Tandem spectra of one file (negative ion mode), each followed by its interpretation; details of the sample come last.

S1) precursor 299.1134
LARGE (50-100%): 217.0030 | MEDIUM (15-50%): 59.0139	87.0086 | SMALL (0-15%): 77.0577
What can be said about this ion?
Tentative composition C14H19O7-. This ion alone may not settle the call. Some main peaks are unassigned, so the spectrum may be mixed. The spectrum may be mixed. It comes off at 28.5 min. CE 30.

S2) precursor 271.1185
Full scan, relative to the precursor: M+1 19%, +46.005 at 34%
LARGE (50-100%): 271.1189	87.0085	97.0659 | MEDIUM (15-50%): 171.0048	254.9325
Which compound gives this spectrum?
Tentative composition C13H19O6-. This scan alone may not settle the call. Estimated probability 0.80. It comes off at 28.5 min. CE 30.
Peak assignments: 271.1189 precursor; 97.0659 C6H9O-; 87.0085 C3H3O3-

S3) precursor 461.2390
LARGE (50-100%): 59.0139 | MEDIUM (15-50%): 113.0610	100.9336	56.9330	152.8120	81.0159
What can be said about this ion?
Ion formula C22H37O10-; adduct and structure open. This scan alone may not settle the call. Estimated probability 0.98. The spectrum may be mixed. It comes off at 28.5 min. CE 30.
Peak assignments: 113.0610 C6H9O2-; 59.0139 C2H3O2-

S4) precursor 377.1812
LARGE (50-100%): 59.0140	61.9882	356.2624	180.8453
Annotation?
Tentative composition C17H29O9-. This scan alone may not settle the call. Some main peaks are unassigned, so the spectrum may be mixed. The spectrum may be mixed. It comes off at 28.5 min. CE 30.

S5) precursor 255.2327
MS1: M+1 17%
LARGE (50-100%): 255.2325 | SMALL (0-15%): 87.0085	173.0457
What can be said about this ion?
Ion formula C16H31O2-; adduct and structure open. This scan alone may not settle the call. It comes off at 28.5 min. CE 30.

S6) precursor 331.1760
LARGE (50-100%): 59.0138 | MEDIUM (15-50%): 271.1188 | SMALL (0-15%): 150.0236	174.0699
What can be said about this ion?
Ion formula C16H27O7-; adduct and structure open. This scan alone may not settle the call. Estimated probability 0.96. The spectrum may be mixed. It comes off at 28.5 min. CE 30.
Peak assignments: 271.1188 C13H19O6-; 59.0138 C2H3O2-

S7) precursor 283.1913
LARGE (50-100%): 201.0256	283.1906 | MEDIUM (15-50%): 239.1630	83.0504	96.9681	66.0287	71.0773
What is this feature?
Ion formula C16H27O4-; adduct and structure open. This scan alone may not settle the call. The spectrum may be mixed. It comes off at 28.5 min. CE 30.

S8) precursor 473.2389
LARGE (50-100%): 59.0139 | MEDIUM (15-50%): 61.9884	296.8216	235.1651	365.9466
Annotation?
Tentative composition C23H37O10-. This scan alone may not settle the call. Some main peaks are unassigned, so the spectrum may be mixed. The spectrum may be mixed. It comes off at 28.5 min. CE 30.

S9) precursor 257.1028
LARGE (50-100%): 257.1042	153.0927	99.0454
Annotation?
Likely formula C12H18O6 ([M-H]-, ion C12H17O6-). This scan alone may not settle the call. Estimated probability 0.89. The spectrum may be mixed. It comes off at 28.5 min. CE 30.
Peak assignments: 257.1042 precursor; 153.0927 C9H13O2-; 99.0454 C5H7O2-

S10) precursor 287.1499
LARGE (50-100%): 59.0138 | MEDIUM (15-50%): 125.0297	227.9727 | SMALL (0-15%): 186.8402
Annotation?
Ion formula C14H23O6-; adduct and structure open. This scan alone may not settle the call. Estimated probability 0.95. The spectrum may be mixed. It comes off at 28.5 min. CE 30.
Peak assignments: 59.0138 C2H3O2-

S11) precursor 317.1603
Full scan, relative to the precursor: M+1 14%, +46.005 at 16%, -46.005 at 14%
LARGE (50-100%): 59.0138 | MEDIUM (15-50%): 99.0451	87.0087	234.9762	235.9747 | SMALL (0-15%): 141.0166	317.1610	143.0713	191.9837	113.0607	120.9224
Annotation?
Tentative composition C15H25O7-. Estimated probability 0.84. It comes off at 28.5 min. CE 30.
Peak assignments: 317.1610 precursor; 143.0713 C7H11O3-; 113.0607 C6H9O2-; 99.0451 C5H7O2-; 87.0087 C3H3O3-; 59.0138 C2H3O2-

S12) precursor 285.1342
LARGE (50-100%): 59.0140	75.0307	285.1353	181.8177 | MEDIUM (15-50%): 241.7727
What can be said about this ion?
Ion formula C14H21O6-; adduct and structure open. This scan alone may not settle the call. The spectrum may be mixed. It comes off at 28.5 min. CE 30.

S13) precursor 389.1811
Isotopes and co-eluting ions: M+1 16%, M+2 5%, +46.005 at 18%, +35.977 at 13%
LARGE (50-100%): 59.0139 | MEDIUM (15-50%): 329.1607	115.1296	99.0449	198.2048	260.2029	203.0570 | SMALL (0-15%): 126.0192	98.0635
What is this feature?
Tentative composition C18H29O9-. Estimated probability 0.78. It comes off at 28.5 min. CE 30.
Peak assignments: 329.1607 C16H25O7-; 203.0570 C8H11O6-; 99.0449 C5H7O2-; 59.0139 C2H3O2-

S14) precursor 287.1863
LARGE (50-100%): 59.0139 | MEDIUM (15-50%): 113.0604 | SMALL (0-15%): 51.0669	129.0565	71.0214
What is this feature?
Tentative composition C15H27O5-. Estimated probability 0.89. The spectrum may be mixed. It comes off at 28.5 min. CE 30.
Peak assignments: 129.0565 C6H9O3-; 113.0604 C6H9O2-; 59.0139 C2H3O2-

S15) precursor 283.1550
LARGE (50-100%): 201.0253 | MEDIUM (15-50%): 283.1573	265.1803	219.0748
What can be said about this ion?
Ion formula C15H23O5-; adduct and structure open. This scan alone may not settle the call. The spectrum may be mixed. It comes off at 28.5 min. CE 30.

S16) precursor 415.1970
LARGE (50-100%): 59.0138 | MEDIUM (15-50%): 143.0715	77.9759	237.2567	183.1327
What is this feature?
Ion formula C20H31O9-; adduct and structure open. This scan alone may not settle the call. Estimated probability 0.94. The spectrum may be mixed. It comes off at 28.5 min. CE 30.
Peak assignments: 143.0715 C7H11O3-; 59.0138 C2H3O2-

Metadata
Sample origin: Caenorhabditis elegans
Mass spectrometer: Thermo Orbitrap ID-X Tribrid
Preparation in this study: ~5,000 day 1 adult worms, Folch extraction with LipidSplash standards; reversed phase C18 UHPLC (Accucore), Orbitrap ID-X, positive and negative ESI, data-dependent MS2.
Run details: material: whole worms (day 1 adults); time: day 1 adult; medium: NGM plates with OP50, 51 mM NaCl; method: negative mode lipidomics, C18; genotype: osm-8(dr170) ptr-23(dr180) double mutant
Dataset: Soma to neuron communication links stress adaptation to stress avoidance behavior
